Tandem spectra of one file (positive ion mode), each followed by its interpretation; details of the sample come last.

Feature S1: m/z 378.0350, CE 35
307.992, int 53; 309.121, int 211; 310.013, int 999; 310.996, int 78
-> Likely inorganic or metal-containing ion. This scan alone may not settle the call. Retention 14.6 min.

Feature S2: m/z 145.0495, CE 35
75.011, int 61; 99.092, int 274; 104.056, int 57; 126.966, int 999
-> Ion formula probably C6H9O4+. This scan alone may not settle the call. Some main peaks are unassigned, so the spectrum may be mixed. Retention 14.8 min.

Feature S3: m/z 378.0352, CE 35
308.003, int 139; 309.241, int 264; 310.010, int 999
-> Likely inorganic or metal-containing ion. This scan alone may not settle the call. Retention 14.3 min.

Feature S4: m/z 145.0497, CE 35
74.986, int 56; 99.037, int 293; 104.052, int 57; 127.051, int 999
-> Ion formula probably C6H9O4+. This scan alone may not settle the call. Some main peaks are unassigned, so the spectrum may be mixed. Retention 14.3 min.

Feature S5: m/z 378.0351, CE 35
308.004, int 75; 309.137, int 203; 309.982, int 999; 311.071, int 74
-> Likely inorganic or metal-containing ion. This scan alone may not settle the call. Retention 14.7 min.

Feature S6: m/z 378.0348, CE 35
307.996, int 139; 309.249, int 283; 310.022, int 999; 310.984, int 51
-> Likely inorganic or metal-containing ion. This scan alone may not settle the call. Retention 14.7 min.

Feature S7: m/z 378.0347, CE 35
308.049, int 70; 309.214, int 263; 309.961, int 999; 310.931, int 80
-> Likely inorganic or metal-containing ion. This scan alone may not settle the call. Retention 14.8 min.

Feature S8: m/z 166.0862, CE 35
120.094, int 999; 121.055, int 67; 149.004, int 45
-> Ion formula probably C9H12NO2+. Retention 14.7 min.

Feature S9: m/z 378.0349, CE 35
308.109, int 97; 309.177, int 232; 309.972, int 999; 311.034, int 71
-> Likely inorganic or metal-containing ion. This scan alone may not settle the call. Retention 14.5 min.

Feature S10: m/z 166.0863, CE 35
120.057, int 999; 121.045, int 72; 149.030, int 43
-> Ion formula probably C9H12NO2+. Retention 14.6 min.

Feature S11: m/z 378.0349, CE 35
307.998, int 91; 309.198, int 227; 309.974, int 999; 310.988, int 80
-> Likely inorganic or metal-containing ion. Retention 14.6 min.

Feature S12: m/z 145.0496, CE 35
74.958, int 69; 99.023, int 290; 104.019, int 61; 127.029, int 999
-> Ion formula probably C6H9O4+. This scan alone may not settle the call. Some main peaks are unassigned, so the spectrum may be mixed. Retention 14.5 min.

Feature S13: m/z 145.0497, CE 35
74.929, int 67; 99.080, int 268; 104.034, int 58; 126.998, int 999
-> Ion formula probably C6H9O4+. This scan alone may not settle the call. Some main peaks are unassigned, so the spectrum may be mixed. Retention 14.5 min.

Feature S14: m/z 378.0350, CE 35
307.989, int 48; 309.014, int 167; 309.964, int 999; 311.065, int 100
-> Likely inorganic or metal-containing ion. This scan alone may not settle the call. Retention 14.4 min.

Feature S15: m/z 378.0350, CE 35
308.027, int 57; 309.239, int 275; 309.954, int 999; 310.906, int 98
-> Likely inorganic or metal-containing ion. This scan alone may not settle the call. Retention 14.3 min.

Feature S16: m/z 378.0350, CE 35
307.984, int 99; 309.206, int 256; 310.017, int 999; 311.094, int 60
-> Likely inorganic or metal-containing ion. This scan alone may not settle the call. Retention 14.4 min.

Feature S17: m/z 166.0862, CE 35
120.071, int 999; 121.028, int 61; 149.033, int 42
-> Ion formula probably C9H12NO2+. This scan alone may not settle the call. Some main peaks are unassigned, so the spectrum may be mixed. Retention 14.7 min.

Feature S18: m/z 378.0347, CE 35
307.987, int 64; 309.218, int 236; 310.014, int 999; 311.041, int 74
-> Likely inorganic or metal-containing ion. This scan alone may not settle the call. Retention 14.8 min.

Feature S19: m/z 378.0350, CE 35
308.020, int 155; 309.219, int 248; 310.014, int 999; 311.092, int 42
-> Likely inorganic or metal-containing ion. This scan alone may not settle the call. Retention 14.4 min.

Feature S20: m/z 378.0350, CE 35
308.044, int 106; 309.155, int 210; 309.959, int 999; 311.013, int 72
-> Likely inorganic or metal-containing ion. This scan alone may not settle the call. Retention 14.5 min.

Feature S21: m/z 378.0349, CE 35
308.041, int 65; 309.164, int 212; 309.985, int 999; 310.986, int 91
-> Likely inorganic or metal-containing ion. Retention 14.7 min.

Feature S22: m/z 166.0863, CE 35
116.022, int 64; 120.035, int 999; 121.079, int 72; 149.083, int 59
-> Composition C9H12NO2+; not identified further. This scan alone may not settle the call. Some main peaks are unassigned, so the spectrum may be mixed. Retention 14.7 min.

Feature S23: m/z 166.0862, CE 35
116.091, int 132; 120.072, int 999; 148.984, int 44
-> Ion formula probably C9H12NO2+. This scan alone may not settle the call. Some main peaks are unassigned, so the spectrum may be mixed. Retention 14.8 min.

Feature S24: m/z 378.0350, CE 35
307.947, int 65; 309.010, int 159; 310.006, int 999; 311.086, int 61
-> Likely inorganic or metal-containing ion. This scan alone may not settle the call. Retention 14.3 min.

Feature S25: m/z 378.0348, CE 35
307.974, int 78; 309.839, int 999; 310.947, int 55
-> Likely inorganic or metal-containing ion. This scan alone may not settle the call. Retention 14.7 min.

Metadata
Listed for the study as a whole: Jatropha curcas, blank sample
Mass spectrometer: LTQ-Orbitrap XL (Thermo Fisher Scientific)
This injection: organism: Jatropha curcas; dev stage: stage 4; tissue: fruit; isolate: KDRI2022_SE15_JC0004
Title: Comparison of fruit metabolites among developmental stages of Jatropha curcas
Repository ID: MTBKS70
